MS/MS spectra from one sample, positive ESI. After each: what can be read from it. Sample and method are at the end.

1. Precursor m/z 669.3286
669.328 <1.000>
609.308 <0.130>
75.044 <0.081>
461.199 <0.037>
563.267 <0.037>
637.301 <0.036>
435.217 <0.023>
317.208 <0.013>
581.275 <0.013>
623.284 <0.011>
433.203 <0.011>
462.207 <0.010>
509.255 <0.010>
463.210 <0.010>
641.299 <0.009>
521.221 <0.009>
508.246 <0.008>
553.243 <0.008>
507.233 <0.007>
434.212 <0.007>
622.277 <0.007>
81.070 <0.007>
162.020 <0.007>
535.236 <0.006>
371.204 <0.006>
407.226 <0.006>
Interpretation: Likely formula C38H44N4O7 ([M+H]+, ion C38H45N4O7+). Likely class: Tetrapyrroles and derivatives. Confidence 0.86. Retention 14.5 min.
Possible structures for C38H44N4O7 [M+H]+ (probability): CCc1c(C)c2[nH]c1=Cc1[nH]c3c(c1C)C(=O)C(C)(C(=O)OC)C3=C1NC(=Cc3[nH]c(c(CC(=O)OC)c3C)C=2)C(C)C1CCC(=O)OC 19%; something else 81%
Assigned peaks: 75.044 = C3H7O2+; 81.070 = C6H9+; 317.208 = C15H29N2O5+; 434.212 = C30H28NO2+; 462.207 = C31H28NO3+; 553.243 = C32H33N4O5+; 563.267 = C34H35N4O4+; 581.275 = C34H37N4O5+ (C4H8O2 lost); 609.308 = C36H41N4O5+ (C2H4O2 lost); 623.284 = C36H39N4O6+ (C2H6O lost); 637.301 = C37H41N4O6+ (CH4O lost); 641.299 = C36H41N4O7+ (C2H4 lost); 669.328 = C38H45N4O7+ precursor

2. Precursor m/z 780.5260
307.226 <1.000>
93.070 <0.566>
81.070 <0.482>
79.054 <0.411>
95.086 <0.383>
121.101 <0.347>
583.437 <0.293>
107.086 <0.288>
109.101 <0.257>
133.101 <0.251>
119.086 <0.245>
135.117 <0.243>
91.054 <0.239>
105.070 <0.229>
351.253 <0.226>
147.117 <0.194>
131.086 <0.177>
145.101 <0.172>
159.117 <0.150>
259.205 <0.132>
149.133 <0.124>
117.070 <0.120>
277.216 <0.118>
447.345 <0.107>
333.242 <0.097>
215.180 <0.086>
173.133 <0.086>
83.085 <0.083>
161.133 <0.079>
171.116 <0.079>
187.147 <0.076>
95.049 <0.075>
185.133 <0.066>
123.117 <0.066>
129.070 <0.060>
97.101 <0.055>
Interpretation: By mass alone: 173.133 C13H17+, 171.116 C13H15+, 161.133 C12H17+, 159.117 C12H15+, 149.133 C11H17+, 147.117 C11H15+, 145.101 C11H13+, 135.117 C10H15+, 133.101 C10H13+, 131.086 C10H11+, 129.070 C10H9+, 123.117 C9H15+, 121.101 C9H13+, 119.086 C9H11+, 117.070 C9H9+, 109.101 C8H13+, 107.086 C8H11+, 105.070 C8H9+, 97.101 C7H13+, 95.086 C7H11+, 95.049 C6H7O+, 93.070 C7H9+, 91.054 C7H7+, 83.085 C6H11+, 81.070 C6H9+, 79.054 C6H7+. No formula scored well. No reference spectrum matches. Retention 14.3 min.

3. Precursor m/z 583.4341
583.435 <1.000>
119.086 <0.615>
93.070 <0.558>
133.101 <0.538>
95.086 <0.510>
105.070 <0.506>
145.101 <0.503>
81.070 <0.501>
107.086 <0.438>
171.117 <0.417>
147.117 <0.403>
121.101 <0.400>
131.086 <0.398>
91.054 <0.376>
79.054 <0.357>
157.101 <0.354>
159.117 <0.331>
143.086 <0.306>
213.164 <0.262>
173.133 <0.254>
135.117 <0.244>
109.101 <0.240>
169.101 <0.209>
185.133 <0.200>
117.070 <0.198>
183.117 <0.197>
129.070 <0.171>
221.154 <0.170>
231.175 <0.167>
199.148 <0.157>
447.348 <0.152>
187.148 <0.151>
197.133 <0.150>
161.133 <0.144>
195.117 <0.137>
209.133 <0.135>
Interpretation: Ranked ion formulas (unconfirmed): C37H59O5+ 0.65. Under C37H59O5+: main product ions: 447.348 C28H47O4+, 231.175 C16H23O+, 221.154 C14H21O2+, 213.164 C16H21+, 209.133 C16H17+, 199.148 C15H19+, 197.133 C15H17+, 195.117 C15H15+, 187.148 C14H19+, 185.133 C14H17+, 183.117 C14H15+, 173.133 C13H17+, 171.117 C13H15+, 169.101 C13H13+, 161.133 C12H17+, 159.117 C12H15+, 157.101 C12H13+, 147.117 C11H15+, 145.101 C11H13+, 143.086 C11H11+, 135.117 C10H15+, 133.101 C10H13+, 131.086 C10H11+, 129.070 C10H9+, 121.101 C9H13+, 119.086 C9H11+, 117.070 C9H9+, 109.101 C8H13+, 107.086 C8H11+, 105.070 C8H9+, 95.086 C7H11+, 93.070 C7H9+, 91.054 C7H7+, 81.070 C6H9+, 79.054 C6H7+. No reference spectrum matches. Retention 14.1 min.

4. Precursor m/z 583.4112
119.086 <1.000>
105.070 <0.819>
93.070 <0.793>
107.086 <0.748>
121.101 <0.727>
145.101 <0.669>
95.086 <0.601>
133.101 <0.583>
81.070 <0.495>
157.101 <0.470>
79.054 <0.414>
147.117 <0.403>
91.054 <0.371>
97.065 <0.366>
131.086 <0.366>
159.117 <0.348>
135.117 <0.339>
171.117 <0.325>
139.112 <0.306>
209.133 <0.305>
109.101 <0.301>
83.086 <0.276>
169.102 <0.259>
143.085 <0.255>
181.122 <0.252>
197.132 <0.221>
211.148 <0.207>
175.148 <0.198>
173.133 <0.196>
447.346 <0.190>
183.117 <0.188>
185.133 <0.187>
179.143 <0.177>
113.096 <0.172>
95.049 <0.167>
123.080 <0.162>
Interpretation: Best ion formula, uncertain: C40H55O3+. Confidence 0.57. Retention 14.3 min.
Possible structures for C40H54O3 [M+H]+ (probability): Adonixanthin, CC(C=CC=C(C)C=CC1=C(C)CC(O)CC1(C)C)=CC=CC=C(C)C=CC=C(C)C=CC1=C(C)C(=O)C(O)CC1(C)C 13%; something else 87%
Assigned peaks: 79.054 = C6H7+; 81.070 = C6H9+; 83.086 = C6H11+; 91.054 = C7H7+; 93.070 = C7H9+; 95.049 = C6H7O+; 95.086 = C7H11+; 97.065 = C6H9O+; 105.070 = C8H9+; 107.086 = C8H11+; 109.101 = C8H13+; 113.096 = C7H13O+; 119.086 = C9H11+; 121.101 = C9H13+; 123.080 = C8H11O+; 131.086 = C10H11+; 133.101 = C10H13+; 135.117 = C10H15+; 139.112 = C9H15O+; 143.085 = C11H11+; 145.101 = C11H13+; 147.117 = C11H15+; 157.101 = C12H13+; 159.117 = C12H15+; 169.102 = C13H13+; 171.117 = C13H15+; 173.133 = C13H17+; 175.148 = C13H19+; 179.143 = C12H19O+; 181.122 = C11H17O2+; 183.117 = C14H15+; 185.133 = C14H17+; 197.132 = C15H17+; 209.133 = C16H17+; 211.148 = C16H19+

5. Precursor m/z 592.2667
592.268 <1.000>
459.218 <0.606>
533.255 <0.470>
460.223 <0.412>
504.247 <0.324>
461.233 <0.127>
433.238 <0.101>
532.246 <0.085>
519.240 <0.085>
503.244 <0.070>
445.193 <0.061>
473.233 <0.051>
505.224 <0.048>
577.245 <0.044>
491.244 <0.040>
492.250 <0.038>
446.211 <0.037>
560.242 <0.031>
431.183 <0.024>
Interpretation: Mass differences fit C2H4O2 to 532.246, C5H8O4 to 460.223. Ranked ion formulas (unconfirmed): C30H43NO9P+ 0.17. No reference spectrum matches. Retention 14.7 min.

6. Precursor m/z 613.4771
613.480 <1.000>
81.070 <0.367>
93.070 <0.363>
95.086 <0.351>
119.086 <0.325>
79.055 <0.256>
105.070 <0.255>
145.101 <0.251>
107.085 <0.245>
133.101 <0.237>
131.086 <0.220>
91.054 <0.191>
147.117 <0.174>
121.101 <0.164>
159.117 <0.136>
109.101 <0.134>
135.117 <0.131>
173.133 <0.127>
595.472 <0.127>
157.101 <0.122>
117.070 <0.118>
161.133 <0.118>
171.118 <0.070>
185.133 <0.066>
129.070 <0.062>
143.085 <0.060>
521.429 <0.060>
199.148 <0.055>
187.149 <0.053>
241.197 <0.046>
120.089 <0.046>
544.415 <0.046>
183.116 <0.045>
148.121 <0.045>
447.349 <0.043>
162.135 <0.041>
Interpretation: Ranked ion formulas (unconfirmed): C46H61+ 0.51; C34H65N2O7+ 0.15. If right, neutral C46H60, [M+H]+. Under C46H61+: main product ions: 199.148 C15H19+, 187.149 C14H19+, 185.133 C14H17+, 183.116 C14H15+, 173.133 C13H17+, 171.118 C13H15+, 161.133 C12H17+, 159.117 C12H15+, 157.101 C12H13+, 147.117 C11H15+, 145.101 C11H13+, 143.085 C11H11+, 135.117 C10H15+, 133.101 C10H13+, 131.086 C10H11+, 129.070 C10H9+, 121.101 C9H13+, 119.086 C9H11+, 117.070 C9H9+, 109.101 C8H13+, 107.085 C8H11+, 105.070 C8H9+, 95.086 C7H11+, 93.070 C7H9+, 91.054 C7H7+, 81.070 C6H9+, 79.055 C6H7+. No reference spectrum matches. Retention 14.5 min.

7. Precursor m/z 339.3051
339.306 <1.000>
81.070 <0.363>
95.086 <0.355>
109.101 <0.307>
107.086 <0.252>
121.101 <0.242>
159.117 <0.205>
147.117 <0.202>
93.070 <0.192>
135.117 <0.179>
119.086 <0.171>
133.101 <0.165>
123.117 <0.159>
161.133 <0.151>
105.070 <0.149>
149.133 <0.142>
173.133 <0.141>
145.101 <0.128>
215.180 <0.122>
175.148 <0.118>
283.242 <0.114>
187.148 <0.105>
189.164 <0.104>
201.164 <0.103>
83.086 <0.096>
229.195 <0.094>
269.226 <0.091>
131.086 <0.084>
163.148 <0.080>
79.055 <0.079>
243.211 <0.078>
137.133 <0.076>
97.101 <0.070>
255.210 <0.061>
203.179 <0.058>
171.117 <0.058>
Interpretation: Best ion formula, uncertain: C25H39+. Confidence 0.58. Retention 14.2 min.
Possible structures for C25H42O2 [M+H-2H2O]+ (probability): CC(=CCCC(C)C1CCC2(C)CC3(O)C(C)CCC3C(C)=CCC12)CO 11%; CC(=CCCC(C)C1(O)CCC(C)=CCC=C(C)CCC=C(C)CC1)CO 4%; something else 85%
Assigned peaks: 79.055 = C6H7+; 81.070 = C6H9+; 83.086 = C6H11+; 93.070 = C7H9+; 95.086 = C7H11+; 97.101 = C7H13+; 105.070 = C8H9+; 107.086 = C8H11+; 109.101 = C8H13+; 119.086 = C9H11+; 121.101 = C9H13+; 123.117 = C9H15+; 131.086 = C10H11+; 133.101 = C10H13+; 135.117 = C10H15+; 137.133 = C10H17+; 145.101 = C11H13+; 147.117 = C11H15+; 149.133 = C11H17+; 159.117 = C12H15+; 161.133 = C12H17+; 163.148 = C12H19+; 171.117 = C13H15+; 173.133 = C13H17+; 175.148 = C13H19+; 187.148 = C14H19+; 189.164 = C14H21+; 201.164 = C15H21+; 203.179 = C15H23+; 215.180 = C16H23+; 229.195 = C17H25+; 243.211 = C18H27+ (C7H12 lost); 255.210 = C19H27+ (C6H12 lost); 269.226 = C20H29+ (C5H10 lost); 283.242 = C21H31+ (C4H8 lost); 339.306 = C25H39+ precursor

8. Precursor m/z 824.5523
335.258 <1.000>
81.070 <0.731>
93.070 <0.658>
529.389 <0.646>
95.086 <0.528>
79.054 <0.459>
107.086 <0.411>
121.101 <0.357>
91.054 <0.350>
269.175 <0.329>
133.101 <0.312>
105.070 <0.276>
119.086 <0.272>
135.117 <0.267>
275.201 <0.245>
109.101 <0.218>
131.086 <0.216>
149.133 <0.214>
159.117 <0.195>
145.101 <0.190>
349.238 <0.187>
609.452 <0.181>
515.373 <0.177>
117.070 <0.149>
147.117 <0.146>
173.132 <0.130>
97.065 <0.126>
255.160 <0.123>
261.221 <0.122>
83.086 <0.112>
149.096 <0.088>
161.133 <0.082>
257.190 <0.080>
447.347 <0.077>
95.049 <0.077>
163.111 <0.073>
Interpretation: By mass alone: 173.132 C13H17+, 161.133 C12H17+, 159.117 C12H15+, 149.133 C11H17+, 149.096 C10H13O+, 147.117 C11H15+, 145.101 C11H13+, 135.117 C10H15+, 133.101 C10H13+, 131.086 C10H11+, 121.101 C9H13+, 119.086 C9H11+, 117.070 C9H9+, 109.101 C8H13+, 107.086 C8H11+, 105.070 C8H9+, 97.065 C6H9O+, 95.086 C7H11+, 95.049 C6H7O+, 93.070 C7H9+, 91.054 C7H7+, 83.086 C6H11+, 81.070 C6H9+, 79.054 C6H7+. No formula scored well. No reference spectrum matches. Retention 14.0 min.

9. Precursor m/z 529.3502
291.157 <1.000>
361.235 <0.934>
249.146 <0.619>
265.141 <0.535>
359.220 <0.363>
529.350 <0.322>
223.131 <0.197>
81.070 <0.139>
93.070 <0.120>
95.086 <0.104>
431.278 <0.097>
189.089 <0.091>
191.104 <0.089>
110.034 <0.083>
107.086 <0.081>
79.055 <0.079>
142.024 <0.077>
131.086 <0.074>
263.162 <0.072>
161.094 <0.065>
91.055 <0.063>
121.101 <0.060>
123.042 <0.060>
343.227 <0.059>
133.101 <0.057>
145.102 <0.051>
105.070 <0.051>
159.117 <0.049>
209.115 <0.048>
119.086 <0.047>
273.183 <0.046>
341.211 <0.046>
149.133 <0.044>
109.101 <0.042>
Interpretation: Best ion formula, uncertain: C30H50NaO6+. Confidence 0.66. Retention 14.1 min.
Assigned peaks: 79.055 = C6H7+; 81.070 = C6H9+; 91.055 = C7H7+; 93.070 = C7H9+; 95.086 = C7H11+; 105.070 = C8H9+; 107.086 = C8H11+; 109.101 = C8H13+; 119.086 = C9H11+; 121.101 = C9H13+; 123.042 = C5H8NaO2+; 131.086 = C10H11+; 133.101 = C10H13+; 145.102 = C11H13+; 149.133 = C11H17+; 159.117 = C12H15+; 161.094 = C9H14NaO+; 189.089 = C10H14NaO2+; 191.104 = C10H16NaO2+; 209.115 = C10H18NaO3+; 223.131 = C11H20NaO3+; 249.146 = C13H22NaO3+; 263.162 = C14H24NaO3+; 265.141 = C13H22NaO4+; 273.183 = C16H26NaO2+; 291.157 = C15H24NaO4+; 343.227 = C22H31O3+; 359.220 = C20H32NaO4+; 361.235 = C20H34NaO4+; 529.350 = C30H50NaO6+ precursor

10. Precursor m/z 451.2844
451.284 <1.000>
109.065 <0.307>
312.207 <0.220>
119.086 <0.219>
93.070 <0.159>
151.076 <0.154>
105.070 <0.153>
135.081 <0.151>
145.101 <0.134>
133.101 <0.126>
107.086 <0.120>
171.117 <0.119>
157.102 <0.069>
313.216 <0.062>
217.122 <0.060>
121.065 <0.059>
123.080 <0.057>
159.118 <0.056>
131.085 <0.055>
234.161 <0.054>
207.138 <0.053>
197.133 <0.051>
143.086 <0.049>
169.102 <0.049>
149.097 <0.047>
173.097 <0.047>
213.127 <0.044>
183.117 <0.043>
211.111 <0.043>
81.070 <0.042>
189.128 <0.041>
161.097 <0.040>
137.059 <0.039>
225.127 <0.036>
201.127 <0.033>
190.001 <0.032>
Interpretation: Best ion formula, uncertain: C29H39O4+. Confidence 0.78. Retention 14.7 min.
Assigned peaks: 81.070 = C6H9+; 93.070 = C7H9+; 105.070 = C8H9+; 107.086 = C8H11+; 109.065 = C7H9O+; 119.086 = C9H11+; 121.065 = C8H9O+; 123.080 = C8H11O+; 131.085 = C10H11+; 133.101 = C10H13+; 135.081 = C9H11O+; 137.059 = C8H9O2+; 143.086 = C11H11+; 145.101 = C11H13+; 149.097 = C10H13O+; 151.076 = C9H11O2+; 157.102 = C12H13+; 159.118 = C12H15+; 161.097 = C11H13O+; 169.102 = C13H13+; 171.117 = C13H15+; 173.097 = C12H13O+; 183.117 = C14H15+; 189.128 = C13H17O+; 197.133 = C15H17+; 201.127 = C14H17O+; 207.138 = C13H19O2+; 211.111 = C15H15O+; 213.127 = C15H17O+; 217.122 = C14H17O2+; 225.127 = C16H17O+; 234.161 = C15H22O2+•; 312.207 = C21H28O2+•; 313.216 = C21H29O2+; 451.284 = C29H39O4+ precursor

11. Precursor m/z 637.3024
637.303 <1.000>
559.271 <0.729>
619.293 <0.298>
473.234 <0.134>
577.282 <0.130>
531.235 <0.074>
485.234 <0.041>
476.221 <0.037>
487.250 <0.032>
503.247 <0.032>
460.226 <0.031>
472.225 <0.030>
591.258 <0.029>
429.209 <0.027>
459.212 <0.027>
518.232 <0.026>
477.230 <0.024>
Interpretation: Mass differences fit H2O to 619.293, C2H4O2 to 577.282. Ranked ion formulas (unconfirmed): C37H41N4O6+ 0.26. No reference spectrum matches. Retention 14.6 min.

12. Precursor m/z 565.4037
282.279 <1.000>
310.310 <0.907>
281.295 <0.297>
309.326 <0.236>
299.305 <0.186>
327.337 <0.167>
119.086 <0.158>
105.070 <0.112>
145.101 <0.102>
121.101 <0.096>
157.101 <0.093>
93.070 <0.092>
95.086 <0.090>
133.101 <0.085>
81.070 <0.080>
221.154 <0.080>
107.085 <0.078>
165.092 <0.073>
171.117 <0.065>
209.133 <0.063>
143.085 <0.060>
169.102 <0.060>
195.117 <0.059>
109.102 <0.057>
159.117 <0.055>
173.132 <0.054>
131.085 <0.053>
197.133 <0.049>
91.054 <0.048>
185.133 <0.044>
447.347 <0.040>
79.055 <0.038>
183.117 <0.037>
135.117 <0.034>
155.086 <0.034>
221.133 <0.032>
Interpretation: Best ion formula, uncertain: C40H53O2+. This scan alone may not settle the call. Much of the strong signal is not assigned to this ion. Retention 14.0 min.

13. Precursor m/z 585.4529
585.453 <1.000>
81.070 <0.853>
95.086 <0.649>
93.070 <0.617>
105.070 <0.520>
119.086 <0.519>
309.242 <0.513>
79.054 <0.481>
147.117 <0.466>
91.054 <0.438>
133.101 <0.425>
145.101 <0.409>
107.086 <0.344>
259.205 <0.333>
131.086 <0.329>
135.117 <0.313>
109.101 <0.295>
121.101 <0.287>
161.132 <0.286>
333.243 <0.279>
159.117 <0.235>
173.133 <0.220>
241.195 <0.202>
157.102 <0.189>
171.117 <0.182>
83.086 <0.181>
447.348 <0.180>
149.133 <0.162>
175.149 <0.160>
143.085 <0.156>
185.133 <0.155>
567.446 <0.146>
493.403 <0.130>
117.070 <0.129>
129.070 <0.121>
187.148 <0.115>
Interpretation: Best ion formula, uncertain: C37H61O5+. Retention 14.4 min.
Assigned peaks: 79.054 = C6H7+; 81.070 = C6H9+; 83.086 = C6H11+; 91.054 = C7H7+; 93.070 = C7H9+; 95.086 = C7H11+; 105.070 = C8H9+; 107.086 = C8H11+; 109.101 = C8H13+; 117.070 = C9H9+; 119.086 = C9H11+; 121.101 = C9H13+; 129.070 = C10H9+; 131.086 = C10H11+; 133.101 = C10H13+; 135.117 = C10H15+; 143.085 = C11H11+; 145.101 = C11H13+; 147.117 = C11H15+; 149.133 = C11H17+; 157.102 = C12H13+; 159.117 = C12H15+; 161.132 = C12H17+; 171.117 = C13H15+; 173.133 = C13H17+; 175.149 = C13H19+; 185.133 = C14H17+; 187.148 = C14H19+; 241.195 = C18H25+; 259.205 = C18H27O+; 309.242 = C19H33O3+; 333.243 = C21H33O3+; 447.348 = C28H47O4+; 493.403 = C34H53O2+ (C3H8O3 lost); 585.453 = C37H61O5+ precursor

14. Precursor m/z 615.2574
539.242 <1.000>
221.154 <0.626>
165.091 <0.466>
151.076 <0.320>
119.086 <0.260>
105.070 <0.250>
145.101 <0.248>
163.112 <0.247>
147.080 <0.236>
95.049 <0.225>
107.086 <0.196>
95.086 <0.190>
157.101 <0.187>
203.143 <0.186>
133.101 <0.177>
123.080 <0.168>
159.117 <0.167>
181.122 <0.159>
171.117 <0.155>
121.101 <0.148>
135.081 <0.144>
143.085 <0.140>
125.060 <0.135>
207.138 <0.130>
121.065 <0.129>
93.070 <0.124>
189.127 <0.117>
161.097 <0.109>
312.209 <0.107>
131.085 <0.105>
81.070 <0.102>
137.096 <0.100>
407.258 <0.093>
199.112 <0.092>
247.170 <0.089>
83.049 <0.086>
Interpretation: By mass alone: 171.117 C13H15+, 163.112 C11H15O+, 159.117 C12H15+, 157.101 C12H13+, 145.101 C11H13+, 143.085 C11H11+, 137.096 C9H13O+, 135.081 C9H11O+, 133.101 C10H13+, 131.085 C10H11+, 125.060 C7H9O2+, 123.080 C8H11O+, 121.101 C9H13+, 119.086 C9H11+, 107.086 C8H11+, 105.070 C8H9+, 95.086 C7H11+, 95.049 C6H7O+, 93.070 C7H9+, 83.049 C5H7O+, 81.070 C6H9+. Ranked ion formulas (unconfirmed): C36H39O9+ 0.18. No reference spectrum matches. Retention 14.7 min.

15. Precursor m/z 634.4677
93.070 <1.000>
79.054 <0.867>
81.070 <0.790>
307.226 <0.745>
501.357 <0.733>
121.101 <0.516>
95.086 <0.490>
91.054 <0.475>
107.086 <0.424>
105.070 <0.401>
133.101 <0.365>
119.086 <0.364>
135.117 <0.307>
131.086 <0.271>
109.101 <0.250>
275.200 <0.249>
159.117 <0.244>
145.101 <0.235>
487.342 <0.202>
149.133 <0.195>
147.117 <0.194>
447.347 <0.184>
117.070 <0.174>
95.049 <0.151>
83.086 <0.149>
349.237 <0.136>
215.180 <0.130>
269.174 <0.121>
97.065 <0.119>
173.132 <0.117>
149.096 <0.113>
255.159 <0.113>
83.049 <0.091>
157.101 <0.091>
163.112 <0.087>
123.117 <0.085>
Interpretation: Best ion formula, uncertain: C37H64NO7+. Retention 14.2 min.
Assigned peaks: 79.054 = C6H7+; 81.070 = C6H9+; 83.049 = C5H7O+; 83.086 = C6H11+; 91.054 = C7H7+; 93.070 = C7H9+; 95.049 = C6H7O+; 95.086 = C7H11+; 97.065 = C6H9O+; 105.070 = C8H9+; 107.086 = C8H11+; 109.101 = C8H13+; 117.070 = C9H9+; 119.086 = C9H11+; 121.101 = C9H13+; 123.117 = C9H15+; 131.086 = C10H11+; 133.101 = C10H13+; 135.117 = C10H15+; 145.101 = C11H13+; 147.117 = C11H15+; 149.096 = C10H13O+; 149.133 = C11H17+; 157.101 = C12H13+; 159.117 = C12H15+; 163.112 = C11H15O+; 173.132 = C13H17+; 215.180 = C16H23+; 255.159 = C14H23O4+; 269.174 = C15H25O4+; 275.200 = C18H27O2+; 307.226 = C19H31O3+; 349.237 = C21H33O4+; 447.347 = C28H47O4+; 487.342 = C30H47O5+; 501.357 = C31H49O5+

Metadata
Organism: Solanum lycopersicum
MS platform: Q Exactive
Material: Leaves
Method: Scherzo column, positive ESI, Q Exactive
Extract: methanol-water (1:1)
Dataset: Tomato Endophyte Positive Mode
